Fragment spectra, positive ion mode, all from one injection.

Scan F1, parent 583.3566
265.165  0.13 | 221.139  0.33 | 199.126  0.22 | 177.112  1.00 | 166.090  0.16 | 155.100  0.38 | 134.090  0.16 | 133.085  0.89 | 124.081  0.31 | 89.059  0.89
Ion formula probably C28H56O10P+. A better scan would help confirm this. Confidence 0.69. tR 232 s.
Peak formulas, by exact mass: 89.059 C4H9O2+; 221.139 C10H21O5+; 265.165 C12H25O6+

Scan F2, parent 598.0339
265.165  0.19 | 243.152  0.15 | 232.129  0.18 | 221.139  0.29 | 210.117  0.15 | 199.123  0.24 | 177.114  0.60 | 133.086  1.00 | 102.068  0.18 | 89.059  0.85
Small ions: 89.059 C4H9O2+. Possible markers: 89.059 (polyethylene glycol unit). tR 233 s.

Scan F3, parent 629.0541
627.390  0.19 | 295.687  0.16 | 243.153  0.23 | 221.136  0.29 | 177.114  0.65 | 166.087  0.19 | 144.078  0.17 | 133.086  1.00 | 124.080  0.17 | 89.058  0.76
Small ions: 166.087 C9H12NO2+. tR 236 s.

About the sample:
Organism: Homo sapiens
Instrument: maXis
Study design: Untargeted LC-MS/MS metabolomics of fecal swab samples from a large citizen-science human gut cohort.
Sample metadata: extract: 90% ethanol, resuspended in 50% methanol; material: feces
Data set: AmericanGut3K dataset
